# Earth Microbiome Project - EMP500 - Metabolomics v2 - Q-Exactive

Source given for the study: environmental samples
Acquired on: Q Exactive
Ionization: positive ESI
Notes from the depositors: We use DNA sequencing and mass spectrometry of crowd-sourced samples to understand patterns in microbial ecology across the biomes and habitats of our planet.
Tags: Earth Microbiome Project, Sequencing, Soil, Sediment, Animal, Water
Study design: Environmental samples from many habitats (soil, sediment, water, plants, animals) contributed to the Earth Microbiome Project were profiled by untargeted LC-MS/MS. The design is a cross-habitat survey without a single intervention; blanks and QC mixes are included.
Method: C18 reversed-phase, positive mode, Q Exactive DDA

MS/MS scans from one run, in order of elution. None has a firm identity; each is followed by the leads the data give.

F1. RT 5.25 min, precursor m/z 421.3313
strong [above 20% of base peak]:
95.086 [C7H11+] / 109.101 [C8H13+] / 213.164 [C16H21+] / 254.118 / 288.138 / 295.145 / 296.149 / 348.159 / 361.191 / 367.299 [C26H39O+ loss of 3 H2O] / 376.192 / 385.310 [C26H41O2+ loss of 2 H2O] / 403.232 / 404.186
What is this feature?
Composition C26H45O4+; not identified further. Likely class: Steroids and steroid derivatives.

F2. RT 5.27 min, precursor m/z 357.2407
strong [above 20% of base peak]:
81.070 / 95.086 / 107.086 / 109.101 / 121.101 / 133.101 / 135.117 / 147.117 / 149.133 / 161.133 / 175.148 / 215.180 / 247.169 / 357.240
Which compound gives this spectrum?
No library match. Formula candidates: C21H34NaO3+ 0.11. Fragments with one fitting formula: 161.133 C12H17+, 149.133 C11H17+, 109.101 C8H13+, 107.086 C8H11+, 95.086 C7H11+, 81.070 C6H9+.

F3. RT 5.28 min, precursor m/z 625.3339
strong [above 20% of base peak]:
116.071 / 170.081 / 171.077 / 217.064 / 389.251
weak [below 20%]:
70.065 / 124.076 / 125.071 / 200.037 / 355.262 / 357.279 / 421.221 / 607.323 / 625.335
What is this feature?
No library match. Formula candidates: C31H49N2O11+ 0.86. Assuming C31H49N2O11+: assigned ions: 607.323 C31H47N2O10+, 421.221 C23H33O7+, 357.279 C24H37O2+, 355.262 C24H35O2+, 217.064 C16H9O+, 171.077 C7H11N2O3+, 170.081 C8H12NO3+, 125.071 C6H9N2O+, 124.076 C7H10NO+, 116.071 C5H10NO2+, 70.065 C4H8N+. Neutral losses: H2O to 607.323.

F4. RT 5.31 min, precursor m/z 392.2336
strong [above 20% of base peak]:
144.044 [C9H6NO+]
weak [below 20%]:
150.091 [C9H12NO+] / 267.149 / 293.185 / 338.256 / 356.266 / 357.279 / 374.276 / 392.235 [C24H30N3O2+ (precursor)]
Identity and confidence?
Tentative composition C24H30N3O2+.

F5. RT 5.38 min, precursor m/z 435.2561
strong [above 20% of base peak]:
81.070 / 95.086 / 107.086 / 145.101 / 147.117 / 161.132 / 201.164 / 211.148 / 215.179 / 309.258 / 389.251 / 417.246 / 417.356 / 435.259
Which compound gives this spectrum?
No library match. Formula candidates: C25H39O4S+ 0.73. Assuming C25H39O4S+: main product ions: 417.246 C25H37O3S+, 389.251 C24H37O2S+, 309.258 C23H33+, 215.179 C16H23+, 211.148 C16H19+, 201.164 C15H21+, 161.132 C12H17+, 107.086 C8H11+, 95.086 C7H11+, 81.070 C6H9+. Neutral losses: H2O to 417.246, CH2O2 to 389.251.

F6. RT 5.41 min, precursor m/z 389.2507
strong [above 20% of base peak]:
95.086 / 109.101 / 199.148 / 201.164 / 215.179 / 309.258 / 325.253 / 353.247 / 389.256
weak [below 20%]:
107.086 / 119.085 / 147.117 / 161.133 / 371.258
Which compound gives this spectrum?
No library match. Formula candidates: C24H37O2S+ 0.30. Fragments with one fitting formula: 161.133 C12H17+, 119.085 C9H11+, 109.101 C8H13+, 107.086 C8H11+, 95.086 C7H11+.

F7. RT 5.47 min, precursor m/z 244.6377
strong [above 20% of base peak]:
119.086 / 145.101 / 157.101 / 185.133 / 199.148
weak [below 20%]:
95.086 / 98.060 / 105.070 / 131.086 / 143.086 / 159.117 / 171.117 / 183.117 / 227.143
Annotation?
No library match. No formula scored well.

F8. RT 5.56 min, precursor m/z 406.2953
strong [above 20% of base peak]:
147.117 / 325.253 [C23H33O+ loss of CH7NO3] / 353.248 [C24H33O2+ loss of 2 H2O + NH3] / 371.258 [C24H35O3+ loss of H2O + NH3] / 388.239 / 389.268 [C24H37O4+ loss of NH3]
weak [below 20%]:
95.086 [C7H11+] / 107.086 [C8H11+] / 145.101 / 159.117 [C12H15+] / 213.164 [C16H21+] / 307.243 [C23H31+ loss of CH9NO4] / 335.236 [C24H31O+ loss of H9NO3] / 346.118
Annotation?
[M+NH4]+ of C24H36O4, probably 3,12-Diketocholanic acid, CC(CCC(=O)O)C1CCC2C3CCC4CC(=O)CCC4(C)C3CC(=O)C12C. Likely class: Steroids and steroid derivatives.
Chance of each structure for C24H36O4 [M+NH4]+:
3,12-Diketocholanic acid, CC(CCC(=O)O)C1CCC2C3CCC4CC(=O)CCC4(C)C3CC(=O)C12C 0.70
3,7-Diketocholanic acid, CC(CCC(=O)O)C1CCC2C3C(=O)CC4CC(=O)CCC4(C)C3CCC12C 0.05
none of these 0.25
